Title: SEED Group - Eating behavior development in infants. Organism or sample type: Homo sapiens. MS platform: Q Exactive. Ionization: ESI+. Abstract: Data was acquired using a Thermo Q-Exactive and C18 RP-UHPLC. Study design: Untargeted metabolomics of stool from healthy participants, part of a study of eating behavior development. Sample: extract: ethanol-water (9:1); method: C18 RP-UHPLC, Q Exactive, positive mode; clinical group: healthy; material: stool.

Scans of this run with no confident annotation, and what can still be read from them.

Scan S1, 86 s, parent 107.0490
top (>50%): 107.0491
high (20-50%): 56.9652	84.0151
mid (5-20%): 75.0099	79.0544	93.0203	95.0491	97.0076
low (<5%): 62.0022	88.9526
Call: Best ion formula, uncertain: C7H7O+. May be an in-source fragment.

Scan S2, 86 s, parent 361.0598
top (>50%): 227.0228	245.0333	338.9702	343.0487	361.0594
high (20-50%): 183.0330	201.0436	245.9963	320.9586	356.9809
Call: Mass differences fit H2O to 343.0487.

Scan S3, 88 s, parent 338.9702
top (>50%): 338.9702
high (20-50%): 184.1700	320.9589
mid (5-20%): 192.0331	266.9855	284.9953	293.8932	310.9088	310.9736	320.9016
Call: Likely inorganic or metal-containing ion. Estimated probability 0.65.

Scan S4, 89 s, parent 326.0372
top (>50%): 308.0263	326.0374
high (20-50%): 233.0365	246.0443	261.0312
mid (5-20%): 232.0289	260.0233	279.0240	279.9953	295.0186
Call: [M+H]+ of C11H11N5O3S2, probably Urothion, CSc1c(C(O)CO)sc2nc3nc(N)[nH]c(=O)c3nc12. Estimated probability 0.77.
Peaks:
- m/z 232.0289 C9H6N5OS+ (loss of C2H6O2S)
- m/z 233.0365 C9H7N5OS+•
- m/z 246.0443 C10H8N5OS+ (loss of CH4O2S)
- m/z 260.0233 C10H6N5O2S+ (loss of CH6OS)
- m/z 261.0312 C10H7N5O2S+•
- m/z 279.0240 C10H9N5OS2+•
- m/z 279.9953 C9H6N5O2S2+ (loss of C2H6O)
- m/z 295.0186 C10H9N5O2S2+•
- m/z 308.0263 C11H10N5O2S2+ (loss of H2O)
- m/z 326.0374 C11H12N5O3S2+ (precursor)
Candidates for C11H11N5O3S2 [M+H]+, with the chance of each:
- Urothion, CSc1c(C(O)CO)sc2nc3nc(N)[nH]c(=O)c3nc12, p=77%
- other, p=23%

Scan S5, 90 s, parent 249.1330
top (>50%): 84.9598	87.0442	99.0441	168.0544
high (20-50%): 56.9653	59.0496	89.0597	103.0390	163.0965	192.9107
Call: Best ion formula, uncertain: C11H21O6+.

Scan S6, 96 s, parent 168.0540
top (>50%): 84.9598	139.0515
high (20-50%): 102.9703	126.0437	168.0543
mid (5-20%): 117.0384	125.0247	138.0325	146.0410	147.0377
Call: Likely metal adduct ion. Estimated probability 0.57.

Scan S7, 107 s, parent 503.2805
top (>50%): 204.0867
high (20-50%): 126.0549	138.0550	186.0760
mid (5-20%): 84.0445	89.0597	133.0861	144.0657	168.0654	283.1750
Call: Ion C20H43N2O12+, likely [M+NH4]+ of C20H39NO12; structure open. Estimated probability 0.89.
Peaks:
- m/z 84.0445 C4H6NO+
- m/z 89.0597 C4H9O2+
- m/z 126.0549 C6H8NO2+
- m/z 138.0550 C7H8NO2+
- m/z 144.0657 C6H10NO3+
- m/z 168.0654 C8H10NO3+
- m/z 186.0760 C8H12NO4+
- m/z 204.0867 C8H14NO5+
- m/z 283.1750 C12H27O7+
Candidates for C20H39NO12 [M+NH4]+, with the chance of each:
- CC(=O)NC1C(OCCOCCOCCOCCOCCOCCO)OC(CO)C(O)C1O (in silico), p=16%
- other, p=84%

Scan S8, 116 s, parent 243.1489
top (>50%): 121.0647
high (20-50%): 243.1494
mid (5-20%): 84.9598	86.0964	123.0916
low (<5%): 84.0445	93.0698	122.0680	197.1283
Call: Ion C15H19N2O+, likely [M+H]+ of C15H18N2O; structure open. Estimated probability 0.71.
Peaks:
- m/z 86.0964 C5H12N+ (loss of C10H7NO)
- m/z 93.0698 C7H9+ (loss of C8H10N2O)
- m/z 121.0647 C8H9O+ (loss of C7H10N2)
- m/z 123.0916 C7H11N2+ (loss of C8H8O)
- m/z 243.1494 C15H19N2O+ (precursor)
